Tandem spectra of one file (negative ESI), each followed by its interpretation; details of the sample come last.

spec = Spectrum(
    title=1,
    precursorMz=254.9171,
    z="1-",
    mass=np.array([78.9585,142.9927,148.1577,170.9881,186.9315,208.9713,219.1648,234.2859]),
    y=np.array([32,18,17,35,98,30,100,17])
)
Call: Likely inorganic or metal-containing ion. (p = 0.80) The spectrum may be mixed. Retention 266 s. Energy setting: 40.

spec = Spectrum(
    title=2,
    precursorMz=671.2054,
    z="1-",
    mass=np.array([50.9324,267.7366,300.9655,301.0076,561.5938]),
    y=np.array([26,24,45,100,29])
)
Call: Best ion formula, uncertain: C26H39O20-. Another ion of the same compound would help confirm this. Retention 266 s. Energy setting: 40.

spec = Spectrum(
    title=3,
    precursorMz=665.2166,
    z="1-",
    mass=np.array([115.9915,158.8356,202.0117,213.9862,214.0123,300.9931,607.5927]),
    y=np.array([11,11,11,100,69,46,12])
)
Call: No formula scored well. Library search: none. Retention 267 s. Energy setting: 40.

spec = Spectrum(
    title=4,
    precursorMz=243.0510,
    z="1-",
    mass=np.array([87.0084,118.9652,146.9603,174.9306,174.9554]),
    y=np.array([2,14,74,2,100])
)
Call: Likely inorganic or metal-containing ion. (p = 0.80) The spectrum may be mixed. Retention 267 s. Energy setting: 40.

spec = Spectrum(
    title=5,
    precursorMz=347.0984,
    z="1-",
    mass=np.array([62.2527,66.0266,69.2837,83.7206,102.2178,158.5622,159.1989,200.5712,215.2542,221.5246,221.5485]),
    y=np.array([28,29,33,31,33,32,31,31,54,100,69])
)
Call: Composition C14H19O10-; not identified further. A better scan would help confirm this. Much of the strong signal is not assigned to this ion. Retention 267 s. Energy setting: 40.

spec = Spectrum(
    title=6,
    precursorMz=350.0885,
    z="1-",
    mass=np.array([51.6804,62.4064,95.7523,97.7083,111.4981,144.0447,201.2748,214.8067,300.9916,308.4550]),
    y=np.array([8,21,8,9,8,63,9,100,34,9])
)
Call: Best ion formula, uncertain: C16H16NO8-. A better scan would help confirm this. Much of the strong signal is not assigned to this ion. Retention 268 s. Energy setting: 40.

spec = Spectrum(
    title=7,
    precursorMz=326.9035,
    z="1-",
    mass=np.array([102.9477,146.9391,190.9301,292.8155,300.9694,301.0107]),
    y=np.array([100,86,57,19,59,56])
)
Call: Likely inorganic or metal-containing ion. (p = 0.80). Retention 269 s. Energy setting: 40.

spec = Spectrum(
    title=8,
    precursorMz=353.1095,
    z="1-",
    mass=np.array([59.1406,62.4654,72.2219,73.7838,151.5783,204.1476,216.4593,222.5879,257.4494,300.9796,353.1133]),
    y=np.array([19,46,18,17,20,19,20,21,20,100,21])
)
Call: Composition C13H21O11-; not identified further. A better scan would help confirm this. Much of the strong signal is not assigned to this ion. Retention 270 s. Energy setting: 40.

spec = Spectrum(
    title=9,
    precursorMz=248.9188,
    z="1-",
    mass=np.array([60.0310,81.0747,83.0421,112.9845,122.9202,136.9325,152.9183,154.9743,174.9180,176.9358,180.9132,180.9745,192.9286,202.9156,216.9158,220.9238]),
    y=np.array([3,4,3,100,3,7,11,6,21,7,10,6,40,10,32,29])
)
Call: Likely inorganic or metal-containing ion. (p = 0.80) The spectrum may be mixed. Retention 270 s. Energy setting: 40.

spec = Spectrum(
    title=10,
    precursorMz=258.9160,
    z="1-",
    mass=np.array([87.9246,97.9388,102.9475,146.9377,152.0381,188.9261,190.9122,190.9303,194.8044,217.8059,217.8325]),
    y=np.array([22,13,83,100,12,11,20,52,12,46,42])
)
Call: Likely inorganic or metal-containing ion. (p = 0.80). Retention 270 s. Energy setting: 40.

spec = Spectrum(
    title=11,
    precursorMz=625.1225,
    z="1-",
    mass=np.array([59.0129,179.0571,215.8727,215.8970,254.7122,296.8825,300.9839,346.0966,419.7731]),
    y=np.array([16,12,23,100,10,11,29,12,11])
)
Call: Likely inorganic or metal-containing ion. (p = 0.65) The spectrum may be mixed. Retention 270 s. Energy setting: 40.

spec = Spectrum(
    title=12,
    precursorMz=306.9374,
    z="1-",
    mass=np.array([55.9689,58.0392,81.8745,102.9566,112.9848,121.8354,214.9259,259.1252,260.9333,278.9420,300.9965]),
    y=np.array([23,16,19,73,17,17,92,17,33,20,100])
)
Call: Likely inorganic or metal-containing ion. A better scan would help confirm this. (p = 0.78) The spectrum may be mixed. Retention 270 s. Energy setting: 40.

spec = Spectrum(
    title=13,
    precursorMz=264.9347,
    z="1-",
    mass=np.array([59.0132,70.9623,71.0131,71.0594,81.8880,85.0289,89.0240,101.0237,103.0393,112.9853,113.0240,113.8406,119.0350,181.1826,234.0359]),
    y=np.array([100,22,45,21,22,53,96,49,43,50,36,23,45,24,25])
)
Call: Likely salt cluster ion: C4H4O8Na2K-. A better scan would help confirm this. (p = 0.83) The spectrum may be mixed. Retention 271 s. Energy setting: 40.

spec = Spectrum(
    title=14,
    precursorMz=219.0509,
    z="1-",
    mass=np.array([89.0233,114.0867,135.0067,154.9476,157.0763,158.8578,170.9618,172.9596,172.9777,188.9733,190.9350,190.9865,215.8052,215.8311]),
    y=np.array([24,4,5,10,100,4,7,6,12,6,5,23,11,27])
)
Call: Best ion formula, uncertain: C8H11O7-. Another ion of the same compound would help confirm this. Much of the strong signal is not assigned to this ion. The spectrum may be mixed. Retention 271 s. Energy setting: 40.

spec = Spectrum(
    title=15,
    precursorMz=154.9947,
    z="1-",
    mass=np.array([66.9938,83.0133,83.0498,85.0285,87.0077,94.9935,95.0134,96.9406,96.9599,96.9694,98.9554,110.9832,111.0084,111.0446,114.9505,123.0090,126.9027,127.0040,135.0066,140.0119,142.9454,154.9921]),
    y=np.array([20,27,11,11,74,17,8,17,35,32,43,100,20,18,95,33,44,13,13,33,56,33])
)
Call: No formula scored well. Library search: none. The spectrum may be mixed. Retention 271 s. Energy setting: 40.

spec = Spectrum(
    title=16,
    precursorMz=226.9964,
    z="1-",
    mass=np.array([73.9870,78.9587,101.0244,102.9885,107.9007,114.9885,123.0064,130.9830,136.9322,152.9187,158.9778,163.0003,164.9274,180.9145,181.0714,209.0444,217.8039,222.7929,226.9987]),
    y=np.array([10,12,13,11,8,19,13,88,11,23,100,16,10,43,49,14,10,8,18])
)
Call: Likely inorganic or metal-containing ion. (p = 0.80) The spectrum may be mixed. Retention 271 s. Energy setting: 40.

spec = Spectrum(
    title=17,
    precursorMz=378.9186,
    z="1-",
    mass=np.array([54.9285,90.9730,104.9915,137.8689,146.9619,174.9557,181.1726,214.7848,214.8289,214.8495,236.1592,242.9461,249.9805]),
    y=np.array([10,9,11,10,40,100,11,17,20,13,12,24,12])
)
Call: Likely inorganic or metal-containing ion. A better scan would help confirm this. (p = 0.78). Retention 272 s. Energy setting: 40.

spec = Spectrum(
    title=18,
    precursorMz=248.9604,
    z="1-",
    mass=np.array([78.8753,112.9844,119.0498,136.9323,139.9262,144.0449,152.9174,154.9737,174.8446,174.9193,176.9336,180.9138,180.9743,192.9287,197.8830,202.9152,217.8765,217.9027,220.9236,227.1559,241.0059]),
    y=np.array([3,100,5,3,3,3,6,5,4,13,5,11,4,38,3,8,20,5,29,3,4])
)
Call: Likely inorganic or metal-containing ion. (p = 0.80). Retention 272 s. Energy setting: 40.

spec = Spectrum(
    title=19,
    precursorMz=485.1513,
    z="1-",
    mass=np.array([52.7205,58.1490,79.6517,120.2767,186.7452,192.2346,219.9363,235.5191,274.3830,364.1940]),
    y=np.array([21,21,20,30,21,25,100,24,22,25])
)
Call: Best ion formula, uncertain: C18H29O15-. A better scan would help confirm this. Much of the strong signal is not assigned to this ion. Retention 272 s. Energy setting: 40.

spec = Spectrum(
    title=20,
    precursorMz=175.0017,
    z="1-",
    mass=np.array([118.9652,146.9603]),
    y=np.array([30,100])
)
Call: Likely inorganic or metal-containing ion. (p = 0.80) The spectrum may be mixed. Retention 272 s. Energy setting: 40.

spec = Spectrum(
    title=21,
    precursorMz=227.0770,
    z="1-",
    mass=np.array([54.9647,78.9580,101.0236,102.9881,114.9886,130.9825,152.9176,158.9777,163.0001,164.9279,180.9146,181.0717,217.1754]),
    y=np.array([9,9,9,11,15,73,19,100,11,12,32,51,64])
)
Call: Likely metal adduct ion. (p = 0.51) The spectrum may be mixed. Retention 273 s. Energy setting: 40.

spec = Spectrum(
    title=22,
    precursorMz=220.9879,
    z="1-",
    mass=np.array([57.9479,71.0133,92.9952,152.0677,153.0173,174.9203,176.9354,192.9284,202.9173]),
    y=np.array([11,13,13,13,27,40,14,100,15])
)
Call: Likely inorganic or metal-containing ion. (p = 0.80) The spectrum may be mixed. Retention 273 s. Energy setting: 40.

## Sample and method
Source: Triticum aestivum
Instrument: Thermo Q Exactive HF-X Orbitrap
Sample: extract: 80% methanol; method: negative polarity, C18; strain: Zhengmai 7698; material: grain; chromatography: Reversed phase; Thermo Hypersil GOLD C18 (100 x 2.1mm, 1.9um); sample source: wheat grains
Study: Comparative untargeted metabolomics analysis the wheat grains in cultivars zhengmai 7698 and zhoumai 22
